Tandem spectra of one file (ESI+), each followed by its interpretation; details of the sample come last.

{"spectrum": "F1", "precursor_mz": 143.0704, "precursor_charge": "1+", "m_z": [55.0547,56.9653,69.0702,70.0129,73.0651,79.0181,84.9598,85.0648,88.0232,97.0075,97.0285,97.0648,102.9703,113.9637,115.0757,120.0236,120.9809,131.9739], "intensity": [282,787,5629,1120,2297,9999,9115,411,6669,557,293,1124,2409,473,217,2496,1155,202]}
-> Tentative composition C7H11O3+. Possibly formed in the source. Some main peaks are unassigned, so the spectrum may be mixed. RT 2.3 min.

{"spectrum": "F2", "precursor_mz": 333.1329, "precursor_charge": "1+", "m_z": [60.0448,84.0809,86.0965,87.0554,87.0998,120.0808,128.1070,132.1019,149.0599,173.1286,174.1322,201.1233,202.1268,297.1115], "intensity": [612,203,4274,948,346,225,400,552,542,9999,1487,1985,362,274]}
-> By mass alone: 87.0554 C3H7N2O+, 86.0965 C5H12N+, 60.0448 C2H6NO+. Commonly read as 86.0965 (leucine or isoleucine immonium), though other structures fit. RT 2.7 min.

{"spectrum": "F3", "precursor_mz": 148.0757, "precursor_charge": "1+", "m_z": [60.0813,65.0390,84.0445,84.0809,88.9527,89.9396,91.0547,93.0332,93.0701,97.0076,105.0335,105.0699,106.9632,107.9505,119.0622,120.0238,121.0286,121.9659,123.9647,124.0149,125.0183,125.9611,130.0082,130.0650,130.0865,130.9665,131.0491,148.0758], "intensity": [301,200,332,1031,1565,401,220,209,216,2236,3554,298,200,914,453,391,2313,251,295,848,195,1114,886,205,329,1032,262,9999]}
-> Composition C9H10NO+; not identified further. RT 2.8 min.

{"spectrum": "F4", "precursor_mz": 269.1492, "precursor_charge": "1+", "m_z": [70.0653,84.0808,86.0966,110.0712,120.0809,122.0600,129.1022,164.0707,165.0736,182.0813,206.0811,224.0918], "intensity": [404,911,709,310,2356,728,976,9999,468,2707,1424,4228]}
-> C13H21N2O4+; most likely C13H17NO4 as [M+NH4]+. No structure assigned. (p = 0.86). RT 2.3 min.
Assigned peaks: 224.0918 C11H14NO4+ loss of C2H7N; 206.0811 C11H12NO3+ loss of C2H9NO; 182.0813 C9H12NO3+ loss of C4H9NO; 164.0707 C9H10NO2+; 129.1022 C6H13N2O+; 122.0600 C7H8NO+; 120.0809 C8H10N+; 86.0966 C5H12N+; 84.0808 C5H10N+; 70.0653 C4H8N+

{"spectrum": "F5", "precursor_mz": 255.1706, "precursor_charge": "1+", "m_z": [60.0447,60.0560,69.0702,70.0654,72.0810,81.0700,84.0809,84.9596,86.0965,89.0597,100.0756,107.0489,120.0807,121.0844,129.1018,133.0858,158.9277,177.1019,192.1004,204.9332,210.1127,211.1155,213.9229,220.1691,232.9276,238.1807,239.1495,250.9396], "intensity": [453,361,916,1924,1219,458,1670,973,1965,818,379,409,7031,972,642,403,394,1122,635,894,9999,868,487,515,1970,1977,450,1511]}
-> Tentative composition C13H23N2O3+. (p = 0.53). RT 2.1 min.
Assigned peaks: 210.1127 C11H16NO3+ loss of C2H7N; 177.1019 C10H13N2O+ loss of C3H10O2; 129.1018 C6H13N2O+; 120.0807 C8H10N+; 107.0489 C7H7O+; 86.0965 C5H12N+; 84.0809 C5H10N+; 81.0700 C6H9+; 72.0810 C4H10N+; 70.0654 C4H8N+; 69.0702 C5H9+; 60.0447 C2H6NO+

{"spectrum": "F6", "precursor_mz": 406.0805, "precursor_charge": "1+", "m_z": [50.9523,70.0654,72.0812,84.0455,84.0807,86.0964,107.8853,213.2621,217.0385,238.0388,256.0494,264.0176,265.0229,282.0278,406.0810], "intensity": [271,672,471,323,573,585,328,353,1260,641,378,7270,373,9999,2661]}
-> Formula candidates: C15H22NO8P2+ (84% of fragment height). Under C15H22NO8P2+: fragment formulas: 282.0278 C8H14NO6P2+, 264.0176 C8H12NO5P2+, 238.0388 C7H14NO4P2+, 217.0385 C5H15O5P2+, 86.0964 C5H12N+, 84.0807 C5H10N+, 72.0812 C4H10N+, 70.0654 C4H8N+. RT 1.6 min.

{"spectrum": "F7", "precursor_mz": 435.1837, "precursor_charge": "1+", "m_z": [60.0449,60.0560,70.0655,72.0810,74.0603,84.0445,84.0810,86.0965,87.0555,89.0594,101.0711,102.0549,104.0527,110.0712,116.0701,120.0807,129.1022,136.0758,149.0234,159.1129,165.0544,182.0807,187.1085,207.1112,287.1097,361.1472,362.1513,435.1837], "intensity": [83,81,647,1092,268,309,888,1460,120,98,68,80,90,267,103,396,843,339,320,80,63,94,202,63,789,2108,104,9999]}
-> By mass alone: 136.0758 C8H10NO+, 120.0807 C8H10N+, 110.0712 C5H8N3+, 87.0555 C3H7N2O+, 86.0965 C5H12N+, 84.0810 C5H10N+, 84.0445 C4H6NO+, 74.0603 C3H8NO+, 72.0810 C4H10N+, 70.0655 C4H8N+. Commonly read as 136.0758 (tyrosine immonium), 120.0807 (phenylalanine immonium), 86.0965 (leucine or isoleucine immonium), though other structures fit. RT 2.2 min.

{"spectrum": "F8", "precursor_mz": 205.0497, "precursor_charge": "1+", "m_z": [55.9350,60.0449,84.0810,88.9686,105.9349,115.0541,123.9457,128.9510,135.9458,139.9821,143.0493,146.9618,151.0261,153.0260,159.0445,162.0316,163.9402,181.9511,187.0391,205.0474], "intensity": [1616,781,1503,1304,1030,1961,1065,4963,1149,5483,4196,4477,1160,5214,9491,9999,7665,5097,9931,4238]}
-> Neutral losses: H2O to 187.0391, CH2O2 to 159.0445. By mass alone: 115.0541 C9H7+, 60.0449 C2H6NO+. RT 1.7 min.

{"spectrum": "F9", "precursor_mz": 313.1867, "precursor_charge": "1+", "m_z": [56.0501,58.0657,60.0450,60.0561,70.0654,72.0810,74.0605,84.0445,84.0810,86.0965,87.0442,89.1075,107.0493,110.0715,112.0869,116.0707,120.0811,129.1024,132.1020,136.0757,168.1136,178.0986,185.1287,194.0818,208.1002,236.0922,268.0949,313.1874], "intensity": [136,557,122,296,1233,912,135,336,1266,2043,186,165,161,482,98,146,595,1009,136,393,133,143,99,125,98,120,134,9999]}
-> Tentative composition C14H25N4O4+. (p = 0.83). RT 2.3 min.
Assigned peaks: 313.1874 C14H25N4O4+ (precursor); 194.0818 C10H12NO3+; 185.1287 C9H17N2O2+; 168.1136 C8H14N3O+; 136.0757 C8H10NO+; 132.1020 C6H14NO2+; 129.1024 C6H13N2O+; 120.0811 C8H10N+; 116.0707 C5H10NO2+; 112.0869 C5H10N3+; 110.0715 C5H8N3+; 107.0493 C7H7O+; 89.1075 C4H13N2+; 87.0442 C4H7O2+; 86.0965 C5H12N+; 84.0810 C5H10N+; 84.0445 C4H6NO+; 74.0605 C3H8NO+; 72.0810 C4H10N+; 70.0654 C4H8N+; 60.0450 C2H6NO+; 58.0657 C3H8N+; 56.0501 C3H6N+

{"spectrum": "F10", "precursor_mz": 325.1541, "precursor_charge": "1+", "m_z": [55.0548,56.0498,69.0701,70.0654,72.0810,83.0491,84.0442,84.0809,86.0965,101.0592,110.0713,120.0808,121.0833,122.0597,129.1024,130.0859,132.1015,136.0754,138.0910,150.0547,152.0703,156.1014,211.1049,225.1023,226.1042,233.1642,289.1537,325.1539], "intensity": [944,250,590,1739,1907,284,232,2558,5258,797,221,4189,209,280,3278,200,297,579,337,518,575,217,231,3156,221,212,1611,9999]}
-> Formula candidates: C19H21N2O3+ (100% of fragment height). Top candidate: [M+H]+ of C19H20N2O3. Under C19H21N2O3+: peaks explained: 225.1023 C14H13N2O+, 156.1014 C8H14NO2+, 152.0703 C8H10NO2+, 150.0547 C8H8NO2+, 138.0910 C8H12NO+, 136.0754 C8H10NO+, 132.1015 C6H14NO2+, 129.1024 C6H13N2O+, 122.0597 C7H8NO+, 120.0808 C8H10N+, 101.0592 C5H9O2+, 86.0965 C5H12N+, 84.0809 C5H10N+, 84.0442 C4H6NO+, 83.0491 C5H7O+, 72.0810 C4H10N+, 70.0654 C4H8N+, 69.0701 C5H9+, 56.0498 C3H6N+, 55.0548 C4H7+. RT 2.8 min.

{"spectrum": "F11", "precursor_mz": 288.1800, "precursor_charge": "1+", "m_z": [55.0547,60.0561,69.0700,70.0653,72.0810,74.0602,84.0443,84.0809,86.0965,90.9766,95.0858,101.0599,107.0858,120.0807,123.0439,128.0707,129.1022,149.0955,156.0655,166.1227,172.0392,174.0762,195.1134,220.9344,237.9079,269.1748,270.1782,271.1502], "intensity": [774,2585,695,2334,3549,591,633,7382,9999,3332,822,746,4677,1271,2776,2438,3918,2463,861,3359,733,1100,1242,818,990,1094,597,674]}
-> Tentative composition C14H26NO5+. (p = 0.61). RT 2.7 min.
Possible structures for C14H25NO5 [M+H]+ (probability): CC(C)(C)OC(=O)N1CCCC(C(=O)OCCCO)C1 (in silico), p=0.11; something else, p=0.89
Assigned peaks: 174.0762 C7H12NO4+; 166.1227 C10H16NO+; 156.0655 C7H10NO3+; 149.0955 C10H13O+; 128.0707 C6H10NO2+; 123.0439 C7H7O2+; 120.0807 C8H10N+; 107.0858 C8H11+; 101.0599 C5H9O2+; 95.0858 C7H11+; 86.0965 C5H12N+; 84.0809 C5H10N+; 84.0443 C4H6NO+; 74.0602 C3H8NO+; 72.0810 C4H10N+; 70.0653 C4H8N+; 69.0700 C5H9+; 55.0547 C4H7+

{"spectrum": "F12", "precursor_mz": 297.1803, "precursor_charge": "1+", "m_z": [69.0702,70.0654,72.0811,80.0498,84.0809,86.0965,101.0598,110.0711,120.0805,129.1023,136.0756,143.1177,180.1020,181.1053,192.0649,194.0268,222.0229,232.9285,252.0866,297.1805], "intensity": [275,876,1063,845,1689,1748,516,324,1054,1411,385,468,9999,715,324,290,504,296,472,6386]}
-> Tentative composition C15H25N2O4+. The call may need more than this one scan. (p = 0.58). RT 2.4 min.
Assigned peaks: 297.1805 C15H25N2O4+ (precursor); 180.1020 C10H14NO2+; 143.1177 C7H15N2O+; 129.1023 C6H13N2O+; 120.0805 C8H10N+; 101.0598 C5H9O2+; 86.0965 C5H12N+; 84.0809 C5H10N+; 80.0498 C5H6N+; 72.0811 C4H10N+; 70.0654 C4H8N+

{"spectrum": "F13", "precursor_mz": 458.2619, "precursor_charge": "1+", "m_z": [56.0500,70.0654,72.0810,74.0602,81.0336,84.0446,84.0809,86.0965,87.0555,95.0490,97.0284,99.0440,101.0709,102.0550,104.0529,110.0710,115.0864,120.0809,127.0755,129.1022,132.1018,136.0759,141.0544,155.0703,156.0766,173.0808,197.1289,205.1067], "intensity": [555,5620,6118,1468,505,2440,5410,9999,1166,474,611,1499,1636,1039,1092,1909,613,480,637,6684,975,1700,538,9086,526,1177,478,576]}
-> Tentative composition C20H36N5O7+. This ion alone may not settle the call. (p = 0.60). RT 2.4 min.
Assigned peaks: 205.1067 C9H17O5+; 197.1289 C10H17N2O2+; 173.0808 C8H13O4+; 155.0703 C8H11O3+; 141.0544 C7H9O3+; 136.0759 C8H10NO+; 132.1018 C6H14NO2+; 129.1022 C6H13N2O+; 127.0755 C7H11O2+; 120.0809 C8H10N+; 115.0864 C5H11N2O+; 110.0710 C5H8N3+; 102.0550 C4H8NO2+; 101.0709 C4H9N2O+; 99.0440 C5H7O2+; 97.0284 C5H5O2+; 95.0490 C6H7O+; 87.0555 C3H7N2O+; 86.0965 C5H12N+; 84.0809 C5H10N+; 84.0446 C4H6NO+; 81.0336 C5H5O+; 74.0602 C3H8NO+; 72.0810 C4H10N+; 70.0654 C4H8N+; 56.0500 C3H6N+

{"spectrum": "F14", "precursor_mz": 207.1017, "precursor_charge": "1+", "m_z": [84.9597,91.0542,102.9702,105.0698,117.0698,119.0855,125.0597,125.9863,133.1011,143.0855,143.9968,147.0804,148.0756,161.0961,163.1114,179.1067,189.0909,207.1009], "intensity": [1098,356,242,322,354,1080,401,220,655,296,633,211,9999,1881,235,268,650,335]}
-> Composition C12H15O3+; not identified further. Some main peaks are unassigned, so the spectrum may be mixed. RT 2.7 min.

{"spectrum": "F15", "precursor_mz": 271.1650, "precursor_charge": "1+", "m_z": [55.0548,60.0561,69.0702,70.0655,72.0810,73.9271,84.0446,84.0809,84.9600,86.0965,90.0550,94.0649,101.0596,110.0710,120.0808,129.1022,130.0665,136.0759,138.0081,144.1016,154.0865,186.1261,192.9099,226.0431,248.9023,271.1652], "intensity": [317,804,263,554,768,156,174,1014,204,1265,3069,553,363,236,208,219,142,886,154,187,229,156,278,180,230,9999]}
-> C13H23N2O4+; most likely C13H22N2O4 as [M+H]+. No structure assigned. (p = 0.79). RT 1.9 min.
Assigned peaks: 271.1652 C13H23N2O4+ (precursor); 154.0865 C8H12NO2+; 144.1016 C7H14NO2+; 136.0759 C8H10NO+; 129.1022 C6H13N2O+; 120.0808 C8H10N+; 101.0596 C5H9O2+; 94.0649 C6H8N+; 90.0550 C3H8NO2+; 86.0965 C5H12N+; 84.0809 C5H10N+; 84.0446 C4H6NO+; 72.0810 C4H10N+; 70.0655 C4H8N+; 69.0702 C5H9+; 55.0548 C4H7+

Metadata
Source: Homo sapiens
Mass spectrometer: Q Exactive
Study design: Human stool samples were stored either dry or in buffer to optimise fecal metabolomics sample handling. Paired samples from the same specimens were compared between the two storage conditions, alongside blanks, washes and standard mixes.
Material: stool
Method: C18 RP UHPLC positive, Q Exactive
Treatment: stored in buffer
Project: Neurogerm Core buffer-stored samples.
Repository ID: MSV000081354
